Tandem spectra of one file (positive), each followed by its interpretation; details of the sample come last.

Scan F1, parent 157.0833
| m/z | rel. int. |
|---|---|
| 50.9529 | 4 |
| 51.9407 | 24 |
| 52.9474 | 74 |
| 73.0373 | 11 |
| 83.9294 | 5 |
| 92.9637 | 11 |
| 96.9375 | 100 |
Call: Reads as inorganic or metal-containing ion.

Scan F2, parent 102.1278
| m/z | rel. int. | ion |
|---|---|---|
| 41.0387 | 8 | C3H5+ loss of C3H11N |
| 44.0501 | 5 | C2H6N+ loss of C4H10 |
| 46.0292 | 11 |  |
| 46.0654 | 37 | C2H8N+ loss of C4H8 |
| 57.0694 | 7 | C4H9+ loss of C2H7N |
| 58.0653 | 100 | C3H8N+ loss of C3H8 |
| 72.0807 | 23 | C4H10N+ loss of C2H6 |
| 72.9374 | 5 |  |
| 74.0964 | 39 | C4H12N+ loss of C2H4 |
| 102.1276 | 65 | C6H16N+ (precursor) |
Call: Likely Triethylamine, CCN(CC)CC (C6H15N, [M+H]+). Class: Organonitrogen compounds.
Candidates for C6H15N [M+H]+, with the chance of each: 80% Triethylamine, CCN(CC)CC; 20% not listed

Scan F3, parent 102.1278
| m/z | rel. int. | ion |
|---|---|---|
| 41.0393 | 8 | C3H5+ loss of C3H11N |
| 44.0503 | 9 | C2H6N+ loss of C4H10 |
| 46.0653 | 33 | C2H8N+ loss of C4H8 |
| 56.0504 | 5 |  |
| 57.0702 | 5 | C4H9+ loss of C2H7N |
| 58.0653 | 100 | C3H8N+ loss of C3H8 |
| 72.0808 | 24 | C4H10N+ loss of C2H6 |
| 74.0962 | 42 | C4H12N+ loss of C2H4 |
| 102.1280 | 95 | C6H16N+ (precursor) |
Call: Likely Triethylamine, CCN(CC)CC (C6H15N, [M+H]+). Class: Organonitrogen compounds.
Candidates for C6H15N [M+H]+, with the chance of each: 80% Triethylamine, CCN(CC)CC; 20% not listed

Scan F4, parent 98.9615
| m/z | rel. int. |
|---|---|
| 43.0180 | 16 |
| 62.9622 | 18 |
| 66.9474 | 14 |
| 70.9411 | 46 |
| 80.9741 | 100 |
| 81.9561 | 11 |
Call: Reads as inorganic or metal-containing ion.

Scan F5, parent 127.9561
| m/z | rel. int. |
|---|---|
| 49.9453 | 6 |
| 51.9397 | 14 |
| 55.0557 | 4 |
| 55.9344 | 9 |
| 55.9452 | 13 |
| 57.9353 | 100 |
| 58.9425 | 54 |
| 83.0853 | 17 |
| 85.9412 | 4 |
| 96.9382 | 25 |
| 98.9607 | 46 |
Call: Reads as inorganic or metal-containing ion.

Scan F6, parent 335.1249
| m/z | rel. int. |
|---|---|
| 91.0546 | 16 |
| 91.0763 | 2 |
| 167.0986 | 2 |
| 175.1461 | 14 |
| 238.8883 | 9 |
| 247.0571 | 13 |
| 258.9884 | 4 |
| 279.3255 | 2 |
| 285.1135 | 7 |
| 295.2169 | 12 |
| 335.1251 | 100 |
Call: Tentatively Benzyl butyl phthalate, CCCCOC(=O)c1ccccc1C(=O)OCc1ccccc1 or a related isomer (C19H20O4, [M+Na]+).

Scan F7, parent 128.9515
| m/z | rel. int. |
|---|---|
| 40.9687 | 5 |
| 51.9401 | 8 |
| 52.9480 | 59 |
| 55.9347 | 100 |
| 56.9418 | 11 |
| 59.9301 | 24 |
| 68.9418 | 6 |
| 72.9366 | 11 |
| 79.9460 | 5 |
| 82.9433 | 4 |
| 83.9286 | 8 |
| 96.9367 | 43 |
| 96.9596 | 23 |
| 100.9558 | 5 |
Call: Reads as inorganic or metal-containing ion.

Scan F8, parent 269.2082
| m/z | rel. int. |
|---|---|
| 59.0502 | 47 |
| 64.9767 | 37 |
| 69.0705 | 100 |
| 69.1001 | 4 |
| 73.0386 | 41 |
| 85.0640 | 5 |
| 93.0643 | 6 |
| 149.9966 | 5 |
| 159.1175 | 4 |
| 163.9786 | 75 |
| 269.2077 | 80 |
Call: Low-mass fragments fit 69.0705 C5H9+.

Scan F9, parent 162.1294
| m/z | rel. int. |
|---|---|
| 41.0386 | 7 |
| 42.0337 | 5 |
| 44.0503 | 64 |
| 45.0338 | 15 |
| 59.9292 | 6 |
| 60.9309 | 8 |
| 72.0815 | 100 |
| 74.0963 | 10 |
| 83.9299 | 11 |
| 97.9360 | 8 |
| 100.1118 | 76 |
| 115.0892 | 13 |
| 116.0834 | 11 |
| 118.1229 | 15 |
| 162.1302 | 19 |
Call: Low-mass fragments fit 100.1118 C6H14N+, 74.0963 C4H12N+, 44.0503 C2H6N+, 41.0386 C3H5+.

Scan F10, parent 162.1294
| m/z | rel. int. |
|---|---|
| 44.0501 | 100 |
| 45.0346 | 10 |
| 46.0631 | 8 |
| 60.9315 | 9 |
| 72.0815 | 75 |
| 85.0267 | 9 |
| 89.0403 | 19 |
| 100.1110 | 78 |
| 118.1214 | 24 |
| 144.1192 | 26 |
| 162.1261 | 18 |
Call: Mass differences fit H2O to 144.1192. Low-mass fragments fit 100.1110 C6H14N+, 44.0501 C2H6N+.

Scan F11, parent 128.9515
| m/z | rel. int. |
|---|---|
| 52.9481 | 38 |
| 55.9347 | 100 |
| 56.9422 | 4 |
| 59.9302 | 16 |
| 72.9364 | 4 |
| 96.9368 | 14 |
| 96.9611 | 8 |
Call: Reads as inorganic or metal-containing ion.

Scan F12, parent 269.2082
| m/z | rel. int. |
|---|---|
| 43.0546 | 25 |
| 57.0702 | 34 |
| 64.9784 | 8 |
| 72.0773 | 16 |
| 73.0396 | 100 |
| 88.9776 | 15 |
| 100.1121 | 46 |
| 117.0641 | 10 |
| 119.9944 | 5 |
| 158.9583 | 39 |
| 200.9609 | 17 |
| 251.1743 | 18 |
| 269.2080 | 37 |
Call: Low-mass fragments fit 57.0702 C4H9+, 43.0546 C3H7+.

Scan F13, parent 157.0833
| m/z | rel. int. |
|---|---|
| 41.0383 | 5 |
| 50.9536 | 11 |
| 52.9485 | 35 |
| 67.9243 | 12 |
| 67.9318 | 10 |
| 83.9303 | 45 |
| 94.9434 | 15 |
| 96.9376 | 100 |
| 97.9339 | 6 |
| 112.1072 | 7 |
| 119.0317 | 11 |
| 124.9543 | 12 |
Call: Reads as inorganic or metal-containing ion.

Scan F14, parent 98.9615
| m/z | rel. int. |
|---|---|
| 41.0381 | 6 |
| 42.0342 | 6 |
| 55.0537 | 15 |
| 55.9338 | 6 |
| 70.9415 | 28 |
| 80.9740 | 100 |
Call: Reads as inorganic or metal-containing ion.

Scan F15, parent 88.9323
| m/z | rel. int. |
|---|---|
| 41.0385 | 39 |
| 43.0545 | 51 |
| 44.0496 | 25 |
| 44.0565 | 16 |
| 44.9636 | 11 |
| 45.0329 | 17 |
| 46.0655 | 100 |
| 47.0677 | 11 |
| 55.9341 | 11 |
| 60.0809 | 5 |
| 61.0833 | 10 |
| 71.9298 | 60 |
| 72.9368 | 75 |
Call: Reads as iron adduct ion (FeHO2+).

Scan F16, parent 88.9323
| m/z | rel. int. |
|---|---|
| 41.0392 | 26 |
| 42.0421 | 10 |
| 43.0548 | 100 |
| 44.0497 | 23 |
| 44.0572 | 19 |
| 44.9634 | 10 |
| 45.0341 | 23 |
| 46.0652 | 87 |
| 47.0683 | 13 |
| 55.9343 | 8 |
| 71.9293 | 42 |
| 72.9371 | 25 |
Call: Reads as iron adduct ion (FeHO2+).

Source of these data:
Source: Homo sapiens
Mass spectrometer: 6545 Q-TOF LC/MS
Study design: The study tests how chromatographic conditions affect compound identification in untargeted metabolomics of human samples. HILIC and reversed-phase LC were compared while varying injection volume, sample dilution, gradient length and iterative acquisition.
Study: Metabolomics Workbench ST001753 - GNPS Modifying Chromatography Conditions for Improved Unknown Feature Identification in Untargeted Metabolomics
